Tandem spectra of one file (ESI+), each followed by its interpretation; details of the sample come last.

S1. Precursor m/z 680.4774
99.081 <7.20> (C6H11O+)
117.090 <10.31>
175.127 <8.47>
270.714 <10.03>
291.210 <8.05>
327.078 <7.06>
343.246 <7.06>
355.272 <8.47>
383.132 <16.38>
439.165 <10.88>
439.201 <35.30> (C26H32O4P+)
440.200 <6.92> (C25H31NO4P+)
495.266 <58.20> (C30H40O4P+)
496.270 <14.83>
551.326 <28.66> (C34H48O4P+)
552.331 <11.44>
607.390 <47.73> (C38H56O4P+ (C4H11N lost))
608.387 <8.76> (C37H55NO4P+ (C5H12 lost))
663.451 <100.00> (C42H64O4P+ (NH3 lost))
664.453 <37.84>
676.506 <10.03>
678.477 <8.90>
Annotation: Best ion formula, uncertain: C42H67NO4P+. Confidence 0.57. Eluted at 0.3 min.

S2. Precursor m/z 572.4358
85.100 <3.07> (C6H13+)
89.060 <10.32> (C4H9O2+)
97.064 <1.18> (C6H9O+)
117.090 <1.89> (C6H13O2+)
127.071 <1.33>
133.086 <9.32> (C6H13O3+)
135.102 <1.11> (C6H15O3+)
141.162 <2.77> (C10H21+)
159.106 <1.26>
177.081 <1.26>
177.108 <9.55>
179.112 <1.29>
205.138 <1.29>
265.156 <1.15> (C19H21O+)
273.244 <1.89>
415.257 <3.07>
555.413 <15.01> (C28H59O10+ (NH3 lost))
556.402 <2.52> (C27H58NO10+ (CH4 lost))
557.415 <2.85>
570.439 <1.15>
570.461 <1.18>
572.436 <100.00> (C28H62NO10+ precursor)
Annotation: Best ion formula, uncertain: C28H62NO10+. Confidence 0.57. Eluted at 0.3 min.
Ranked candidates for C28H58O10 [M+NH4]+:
- CCCCCCCCCCOCCOCCOCCOCCOCCOCCOCCOCCOCCO (20%)
- none of these (80%)

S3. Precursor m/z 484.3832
85.099 <3.79>
89.059 <10.74> (C4H9O2+)
133.085 <13.02> (C6H13O3+)
134.089 <2.07>
139.146 <1.06>
141.162 <2.71>
177.110 <6.84> (C8H17O4+)
221.139 <3.08> (C10H21O5+)
229.217 <2.85> (C14H29O2+)
239.149 <1.37>
273.239 <4.30>
283.175 <1.39>
327.197 <8.21> (C14H31O8+)
328.166 <1.10>
328.201 <1.80>
467.356 <63.18> (C24H51O8+ (NH3 lost))
468.364 <13.59>
469.363 <4.10>
478.363 <0.95>
482.406 <1.22>
482.468 <1.68>
484.384 <100.00> (C24H54NO8+ precursor)
Annotation: Tentatively CCCCCCCCCCOCCOCCOCCOCCOCCOCCOCCO or a related isomer (C24H50O8, [M+NH4]+). Class: Organooxygen compounds. Confidence 0.58. Eluted at 0.3 min.
Ranked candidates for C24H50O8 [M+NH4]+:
- CCCCCCCCCCOCCOCCOCCOCCOCCOCCOCCO (58%)
- CC(C)CCCCCCCOCCOCCOCCOCCOCCOCCOCCO (6%)
- none of these (36%)

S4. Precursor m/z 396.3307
85.101 <3.88>
89.060 <11.70> (C4H9O2+)
99.119 <2.68>
113.131 <1.16>
133.086 <16.05> (C6H13O3+)
141.162 <1.30>
142.172 <1.09>
151.094 <1.05>
177.110 <6.27>
185.193 <1.30>
195.124 <1.09>
239.150 <14.82> (C10H23O6+)
240.165 <1.30>
250.060 <1.09>
273.241 <1.96>
335.292 <1.41>
379.225 <1.96>
379.305 <100.00> (C20H43O6+ (NH3 lost))
380.306 <19.17>
381.312 <7.86>
394.362 <1.09>
396.331 <22.39> (C20H46NO6+ precursor)
Annotation: Tentatively 2-[2-[2-[2-(2-decoxyethoxy)ethoxy]ethoxy]ethoxy]ethanol, CCCCCCCCCCOCCOCCOCCOCCOCCO or a related isomer (C20H42O6, [M+NH4]+). Class: Organooxygen compounds. Confidence 0.51. Eluted at 0.3 min.
Ranked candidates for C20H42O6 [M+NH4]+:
- 2-[2-[2-[2-(2-decoxyethoxy)ethoxy]ethoxy]ethoxy]ethanol, CCCCCCCCCCOCCOCCOCCOCCOCCO (35%)
- CC(C)CCCCCCCOCCOCCOCCOCCOCCO (11%)
- CCCCCCC(C)CCOCCOCCOCCOCCOCCO (5%)
- CCCCC(C)CCCCOCCOCCOCCOCCOCCO (5%)
- CCCCCCCC(C)COCCOCCOCCOCCOCCO (5%)
- none of these (39%)

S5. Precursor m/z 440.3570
85.101 <5.61> (C6H13+)
89.060 <11.31> (C4H9O2+)
90.061 <1.32>
133.085 <7.51> (C6H13O3+)
141.164 <1.71>
177.109 <2.45>
221.137 <2.20>
229.213 <1.62>
230.219 <1.53>
273.239 <3.19>
283.135 <1.23>
283.174 <12.43> (C12H27O7+)
284.180 <2.33>
317.259 <1.19>
335.278 <1.35>
379.303 <1.08>
423.228 <1.08>
423.331 <100.00> (C22H47O7+ (NH3 lost))
424.334 <19.90>
425.339 <2.60>
438.390 <1.46>
440.355 <54.79> (C22H50NO7+ precursor)
Annotation: Tentatively CCCCCCCCCCOCCOCCOCCOCCOCCOCCO or a related isomer (C22H46O7, [M+NH4]+). Confidence 0.52. Eluted at 0.3 min.
Ranked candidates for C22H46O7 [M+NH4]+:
- CCCCCCCCCCOCCOCCOCCOCCOCCOCCO (42%)
- CC(C)CCCCCCCOCCOCCOCCOCCOCCOCCO (5%)
- CCCCCC(CCC)COCCOCCOCCOCCOCCOCCO (3%)
- none of these (50%)

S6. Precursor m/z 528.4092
83.080 <1.69>
85.062 <2.10>
85.099 <4.90>
89.058 <14.51> (C4H9O2+)
99.113 <2.45>
107.069 <2.40> (C4H11O3+)
133.086 <8.94> (C6H13O3+)
134.092 <2.25>
135.101 <2.25> (C6H15O3+)
177.110 <4.80>
221.147 <1.69>
273.247 <3.07>
283.173 <2.45> (C12H27O7+)
509.384 <1.84>
511.383 <27.12> (C26H55O9+ (NH3 lost))
512.392 <7.61>
513.404 <2.40>
515.380 <2.04>
525.423 <2.10>
525.522 <1.94>
526.417 <3.78>
528.408 <100.00> (C26H58NO9+ precursor)
Annotation: Tentatively CCCCCCCCCCOCCOCCOCCOCCOCCOCCOCCOCCO or a related isomer (C26H54O9, [M+NH4]+). Confidence 0.51. Eluted at 0.3 min.
Ranked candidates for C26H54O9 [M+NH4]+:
- CCCCCCCCCCOCCOCCOCCOCCOCCOCCOCCOCCO (51%)
- none of these (49%)

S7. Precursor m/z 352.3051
85.097 <2.77>
86.034 <2.31>
89.059 <11.82>
107.068 <4.16>
117.086 <3.32>
133.049 <1.94>
133.089 <3.41>
141.136 <2.31>
141.164 <1.85>
177.097 <2.49>
195.121 <16.53> (C8H19O5+)
196.126 <9.69>
301.260 <2.40>
305.261 <2.03>
334.314 <1.94>
335.200 <3.69>
335.280 <100.00> (C18H39O5+ (NH3 lost))
336.281 <18.75>
336.339 <2.86>
337.243 <5.26>
337.273 <3.05>
337.306 <4.80>
Annotation: Best ion formula, uncertain: C18H42NO5+. This spectrum alone may not be enough to confirm it. Confidence 0.60. Eluted at 0.3 min.
Ranked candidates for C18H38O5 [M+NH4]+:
- 2-[2-[2-(2-decoxyethoxy)ethoxy]ethoxy]ethanol, CCCCCCCCCCOCCOCCOCCOCCO (17%)
- 2-[2-[2-(2-decan-2-yloxyethoxy)ethoxy]ethoxy]ethanol, CCCCCCCCC(C)OCCOCCOCCOCCO (10%)
- none of these (73%)

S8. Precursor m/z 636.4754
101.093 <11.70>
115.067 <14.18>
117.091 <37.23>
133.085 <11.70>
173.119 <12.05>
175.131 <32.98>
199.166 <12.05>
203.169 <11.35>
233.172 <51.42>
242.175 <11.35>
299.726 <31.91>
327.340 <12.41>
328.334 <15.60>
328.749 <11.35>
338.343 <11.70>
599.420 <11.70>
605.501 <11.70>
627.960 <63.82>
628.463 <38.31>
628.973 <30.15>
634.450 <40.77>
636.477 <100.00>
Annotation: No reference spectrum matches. No formula scored well. Eluted at 0.4 min.

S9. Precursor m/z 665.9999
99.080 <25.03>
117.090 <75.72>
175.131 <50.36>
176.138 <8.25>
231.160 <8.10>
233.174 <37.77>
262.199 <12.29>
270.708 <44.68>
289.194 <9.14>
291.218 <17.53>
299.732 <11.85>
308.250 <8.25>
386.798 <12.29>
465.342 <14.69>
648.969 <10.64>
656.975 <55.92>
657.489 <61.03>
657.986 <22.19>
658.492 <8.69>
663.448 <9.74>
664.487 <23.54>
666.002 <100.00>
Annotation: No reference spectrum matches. No formula scored well. Losses from the precursor: NH3 to 648.969. Eluted at 0.4 min.

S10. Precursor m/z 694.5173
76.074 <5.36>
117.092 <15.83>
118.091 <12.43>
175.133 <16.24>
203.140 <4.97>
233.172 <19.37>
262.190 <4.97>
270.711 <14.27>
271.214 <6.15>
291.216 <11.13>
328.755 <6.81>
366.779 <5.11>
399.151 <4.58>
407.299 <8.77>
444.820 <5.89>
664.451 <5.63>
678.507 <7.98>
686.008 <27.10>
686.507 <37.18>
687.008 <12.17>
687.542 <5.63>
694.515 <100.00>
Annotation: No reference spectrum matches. No formula scored well. Fragments with one fitting formula: 117.092 C6H13O2+, 76.074 C3H10NO+. Eluted at 0.4 min.

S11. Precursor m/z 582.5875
89.056 <13.73>
133.087 <10.12>
157.118 <6.26>
159.090 <6.51>
281.293 <29.15> (C18H37N2+)
282.277 <100.00> (C18H36NO+)
283.283 <37.84>
299.303 <53.96> (C18H39N2O+)
300.305 <6.99>
301.306 <6.99>
309.331 <10.12>
310.314 <21.92>
327.343 <8.67>
371.224 <8.92>
537.484 <6.99>
537.535 <90.82> (C34H69N2O2+ (C2H7N lost))
538.538 <41.46>
565.560 <26.98> (C36H73N2O2+ (NH3 lost))
565.590 <24.34>
566.582 <6.99>
568.449 <6.51>
579.537 <6.99>
Annotation: Tentatively N-[2-(hexadecanoylamino)ethyl]octadecanamide, CCCCCCCCCCCCCCCCCC(=O)NCCNC(=O)CCCCCCCCCCCCCCC or a related isomer (C36H72N2O2, [M+NH4]+). This scan alone may not settle the call. Confidence 0.65. Eluted at 0.5 min.
Ranked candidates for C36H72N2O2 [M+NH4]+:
- N-[2-(hexadecanoylamino)ethyl]octadecanamide, CCCCCCCCCCCCCCCCCC(=O)NCCNC(=O)CCCCCCCCCCCCCCC (65%)
- none of these (35%)

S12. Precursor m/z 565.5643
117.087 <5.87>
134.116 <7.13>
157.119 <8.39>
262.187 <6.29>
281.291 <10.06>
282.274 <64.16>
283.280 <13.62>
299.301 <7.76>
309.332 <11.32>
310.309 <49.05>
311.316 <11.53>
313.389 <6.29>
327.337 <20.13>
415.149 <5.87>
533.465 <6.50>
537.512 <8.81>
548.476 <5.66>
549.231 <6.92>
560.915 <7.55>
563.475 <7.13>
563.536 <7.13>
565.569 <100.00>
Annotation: Best ion formula, uncertain: C36H73N2O2+. Eluted at 0.5 min.

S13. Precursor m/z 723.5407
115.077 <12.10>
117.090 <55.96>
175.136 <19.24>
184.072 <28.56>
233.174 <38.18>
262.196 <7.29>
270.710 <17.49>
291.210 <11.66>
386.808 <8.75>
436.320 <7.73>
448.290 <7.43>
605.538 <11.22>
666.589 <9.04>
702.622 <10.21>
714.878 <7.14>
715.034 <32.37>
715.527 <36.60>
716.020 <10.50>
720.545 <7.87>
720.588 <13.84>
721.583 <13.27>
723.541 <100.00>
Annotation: Best ion formula, uncertain: C39H77N2NaO6P+. This spectrum alone may not be enough to confirm it. Eluted at 0.5 min.

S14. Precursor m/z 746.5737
80.051 <7.87> (C5H6N+)
117.092 <8.14>
124.078 <8.40>
146.057 <7.87>
146.094 <8.92>
184.075 <46.73> (C12H10NO+)
279.724 <8.66>
295.687 <9.19>
321.214 <7.87>
341.288 <7.35>
513.519 <8.40>
603.534 <23.10> (C39H71O4+)
605.550 <100.00> (C39H73O4+)
606.553 <36.23>
607.555 <12.60>
671.590 <9.19>
728.555 <7.35> (C41H79NO7P+ (H2O lost))
740.271 <9.19>
742.482 <11.29>
743.129 <10.76>
744.059 <8.92>
744.599 <16.02>
Annotation: Best ion formula, uncertain: C41H81NO8P+. Class: Glycerophospholipids. Confidence 0.74. Eluted at 0.5 min.

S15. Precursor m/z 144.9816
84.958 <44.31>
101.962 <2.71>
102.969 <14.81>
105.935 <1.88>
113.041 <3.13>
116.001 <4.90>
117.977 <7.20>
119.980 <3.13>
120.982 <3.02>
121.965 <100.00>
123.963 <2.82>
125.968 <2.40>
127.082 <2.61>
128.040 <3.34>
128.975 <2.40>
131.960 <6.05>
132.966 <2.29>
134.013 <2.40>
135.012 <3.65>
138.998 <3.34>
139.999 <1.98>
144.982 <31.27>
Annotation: Best ion formula, uncertain: C5H2N2NaS+. This spectrum alone may not be enough to confirm it. Much of the strong signal is not assigned to this ion. Eluted at 0.5 min.

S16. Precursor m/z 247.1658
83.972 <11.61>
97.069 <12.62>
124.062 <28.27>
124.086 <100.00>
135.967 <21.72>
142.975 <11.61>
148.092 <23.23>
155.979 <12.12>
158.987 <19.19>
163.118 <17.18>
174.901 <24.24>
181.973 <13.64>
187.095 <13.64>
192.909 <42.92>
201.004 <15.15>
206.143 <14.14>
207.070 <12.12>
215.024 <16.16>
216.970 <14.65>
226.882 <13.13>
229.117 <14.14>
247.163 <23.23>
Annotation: Best ion formula, uncertain: C12H19N6+. This spectrum alone may not be enough to confirm it. Much of the strong signal is not assigned to this ion. Eluted at 0.5 min.

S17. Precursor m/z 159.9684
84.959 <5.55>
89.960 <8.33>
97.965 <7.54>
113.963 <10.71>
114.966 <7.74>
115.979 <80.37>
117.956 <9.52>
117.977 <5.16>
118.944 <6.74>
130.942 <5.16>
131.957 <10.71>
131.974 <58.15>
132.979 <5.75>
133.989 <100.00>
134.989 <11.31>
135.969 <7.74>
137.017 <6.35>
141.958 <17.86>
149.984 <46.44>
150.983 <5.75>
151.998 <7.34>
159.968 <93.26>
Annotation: Likely inorganic or metal-containing ion. Confidence 0.80. Eluted at 0.6 min.

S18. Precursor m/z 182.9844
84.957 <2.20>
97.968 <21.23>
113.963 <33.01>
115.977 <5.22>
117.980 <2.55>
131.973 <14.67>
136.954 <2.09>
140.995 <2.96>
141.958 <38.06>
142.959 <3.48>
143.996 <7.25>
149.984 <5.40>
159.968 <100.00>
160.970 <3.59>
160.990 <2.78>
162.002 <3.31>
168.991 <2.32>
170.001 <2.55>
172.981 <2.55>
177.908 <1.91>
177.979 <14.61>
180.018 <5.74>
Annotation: Likely inorganic or metal-containing ion. Confidence 0.80. Eluted at 0.6 min.

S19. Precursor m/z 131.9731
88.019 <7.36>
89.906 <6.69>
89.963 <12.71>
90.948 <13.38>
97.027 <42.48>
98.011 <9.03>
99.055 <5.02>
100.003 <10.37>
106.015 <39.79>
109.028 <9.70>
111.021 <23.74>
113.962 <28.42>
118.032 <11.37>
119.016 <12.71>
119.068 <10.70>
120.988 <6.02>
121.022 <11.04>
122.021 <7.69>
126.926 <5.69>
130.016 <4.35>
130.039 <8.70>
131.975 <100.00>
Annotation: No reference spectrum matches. No formula scored well. Losses from the precursor: H2O to 113.962, C2H2O to 89.963. Eluted at 0.6 min.

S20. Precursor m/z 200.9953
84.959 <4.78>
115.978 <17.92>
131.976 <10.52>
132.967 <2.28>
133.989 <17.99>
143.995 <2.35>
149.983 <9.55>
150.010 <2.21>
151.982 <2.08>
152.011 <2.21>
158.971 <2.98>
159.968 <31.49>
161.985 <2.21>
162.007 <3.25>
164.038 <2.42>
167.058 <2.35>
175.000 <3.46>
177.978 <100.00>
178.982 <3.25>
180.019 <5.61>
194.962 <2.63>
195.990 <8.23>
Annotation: Likely inorganic or metal-containing ion. Confidence 0.80. Eluted at 0.6 min.

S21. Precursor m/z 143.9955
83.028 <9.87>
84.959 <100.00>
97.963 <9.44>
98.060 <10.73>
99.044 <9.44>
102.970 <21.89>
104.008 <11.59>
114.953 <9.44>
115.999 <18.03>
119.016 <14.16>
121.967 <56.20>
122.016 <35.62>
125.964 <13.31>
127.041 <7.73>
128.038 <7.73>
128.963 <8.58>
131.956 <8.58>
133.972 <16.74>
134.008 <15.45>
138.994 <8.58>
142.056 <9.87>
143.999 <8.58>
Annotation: Likely inorganic or metal-containing ion. Confidence 0.80. Eluted at 0.6 min.

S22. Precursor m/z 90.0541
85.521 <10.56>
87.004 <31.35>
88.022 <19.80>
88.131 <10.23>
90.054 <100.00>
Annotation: Best ion formula, uncertain: C3H8NO2+. This scan alone may not settle the call. Eluted at 0.8 min.

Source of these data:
Organism: Homo sapiens
Acquired on: maXis
Sample metadata: a blank or control run
Sample metadata: extract: ethyl acetate and methanol; method: Bruker maXis Impact II, C18 reversed-phase LC-MS/MS; clinical group: cystic fibrosis; material: sputum
Data set: Longitudinal CF Sputum Samples
